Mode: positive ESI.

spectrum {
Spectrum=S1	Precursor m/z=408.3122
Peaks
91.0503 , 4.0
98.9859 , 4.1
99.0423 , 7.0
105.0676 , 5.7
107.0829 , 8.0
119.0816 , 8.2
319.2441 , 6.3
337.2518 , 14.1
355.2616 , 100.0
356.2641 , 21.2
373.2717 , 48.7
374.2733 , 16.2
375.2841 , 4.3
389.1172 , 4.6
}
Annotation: C24H42NO4+; most likely C24H38O4 as [M+NH4]+. No structure assigned. Likely class: Steroids and steroid derivatives. RT = 18.5 min.
Possible structures for C24H38O4 [M+NH4]+ (probability): 3a,7k-chenodeoxy-cholic-acid, CC(CCC(=O)O)C1CCC2C3C(=O)CC4CC(O)CCC4(C)C3CCC12C 30%; 12alpha-hydroxy-3-oxo-5beta-cholan-24-oate, CC(CCC(=O)O)C1CCC2C3CCC4CC(=O)CCC4(C)C3CC(O)C12C 17%; CC(CCC(=O)O)C1CCC2C3CC(=O)C4CC(O)CCC4(C)C3CCC12C 5%; none of these 48%
Annotated peaks: 99.0423 = C5H7O2+; 105.0676 = C8H9+; 319.2441 = C24H31+ (loss of H11NO4); 337.2518 = C24H33O+ (loss of H9NO3); 355.2616 = C24H35O2+ (loss of 2 H2O + NH3); 373.2717 = C24H37O3+ (loss of H2O + NH3)

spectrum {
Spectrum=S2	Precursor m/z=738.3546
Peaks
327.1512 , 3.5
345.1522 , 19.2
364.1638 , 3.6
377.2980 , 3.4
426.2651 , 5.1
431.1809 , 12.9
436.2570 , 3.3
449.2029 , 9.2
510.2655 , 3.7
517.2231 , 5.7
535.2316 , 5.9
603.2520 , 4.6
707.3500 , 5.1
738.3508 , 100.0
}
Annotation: Tentative formulas, best first: C33H56NO17+ (96% of fragment height). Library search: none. RT = 18.2 min

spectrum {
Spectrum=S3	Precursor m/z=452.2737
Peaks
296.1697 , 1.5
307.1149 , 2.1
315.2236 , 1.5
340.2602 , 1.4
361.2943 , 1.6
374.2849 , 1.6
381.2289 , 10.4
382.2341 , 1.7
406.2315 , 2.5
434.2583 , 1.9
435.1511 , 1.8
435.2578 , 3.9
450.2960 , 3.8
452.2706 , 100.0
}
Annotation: Mass differences fit H2O to 434.2583, C2H6O to 406.2315. No formula scored well. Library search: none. RT = 18.6 min

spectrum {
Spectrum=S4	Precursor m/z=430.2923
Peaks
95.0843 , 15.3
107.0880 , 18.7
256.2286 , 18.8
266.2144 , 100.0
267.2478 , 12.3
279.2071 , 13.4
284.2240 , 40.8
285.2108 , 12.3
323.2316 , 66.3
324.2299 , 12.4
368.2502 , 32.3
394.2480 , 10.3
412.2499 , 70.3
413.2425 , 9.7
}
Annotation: Ion formula C24H41NNaO4+; adduct and structure open. This ion alone may not settle the call. RT = 18.3 min

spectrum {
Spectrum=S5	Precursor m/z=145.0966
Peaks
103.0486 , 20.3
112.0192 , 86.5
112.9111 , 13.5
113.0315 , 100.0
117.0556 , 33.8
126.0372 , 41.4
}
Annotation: Ion formula probably C6H13N2O2+. A better scan would help confirm this. Much of the strong signal is not assigned to this ion. RT = 18.3 min

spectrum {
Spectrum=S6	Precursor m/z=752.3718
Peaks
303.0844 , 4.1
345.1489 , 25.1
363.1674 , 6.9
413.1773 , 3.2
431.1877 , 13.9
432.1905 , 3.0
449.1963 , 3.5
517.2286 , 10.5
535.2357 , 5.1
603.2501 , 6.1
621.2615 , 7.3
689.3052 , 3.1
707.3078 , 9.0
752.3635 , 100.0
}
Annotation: Mass differences fit C2H7N to 707.3078. Tentative formulas, best first: C34H58NO17+ (96% of fragment height). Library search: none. RT = 18.2 min

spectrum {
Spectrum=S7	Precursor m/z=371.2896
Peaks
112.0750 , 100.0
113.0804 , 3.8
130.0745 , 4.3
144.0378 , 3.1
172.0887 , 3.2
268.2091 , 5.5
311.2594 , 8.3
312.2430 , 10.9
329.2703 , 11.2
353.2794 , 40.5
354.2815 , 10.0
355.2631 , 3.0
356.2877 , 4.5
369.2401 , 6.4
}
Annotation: Ion formula probably C20H39N2O4+. RT = 18.4 min.
Annotated peaks: 112.0750 = C6H10NO+; 311.2594 = C19H35O3+ (loss of CH4N2O); 329.2703 = C19H37O4+ (loss of CH2N2); 353.2794 = C20H37N2O3+ (loss of H2O)

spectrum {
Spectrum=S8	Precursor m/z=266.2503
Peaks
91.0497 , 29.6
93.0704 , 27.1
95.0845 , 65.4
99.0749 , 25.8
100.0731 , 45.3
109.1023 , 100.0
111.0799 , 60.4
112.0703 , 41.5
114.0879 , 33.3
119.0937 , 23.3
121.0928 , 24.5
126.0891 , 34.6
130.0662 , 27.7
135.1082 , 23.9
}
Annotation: Small ions: 109.1023 C8H13+, 93.0704 C7H9+. Tentative formulas, best first: C17H32NO+ (42% of fragment height). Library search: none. RT = 18.5 min

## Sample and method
Species: Bacteria (unidentified marine isolate)
Mass spectrometer: micrOTOF-Q II
Run details: material: bacterial culture extract; method: C18 reverse phase, ESI positive, micrOTOF-Q II; medium: A1 liquid medium; insecticidal activity class: B; extract: ethyl acetate
Data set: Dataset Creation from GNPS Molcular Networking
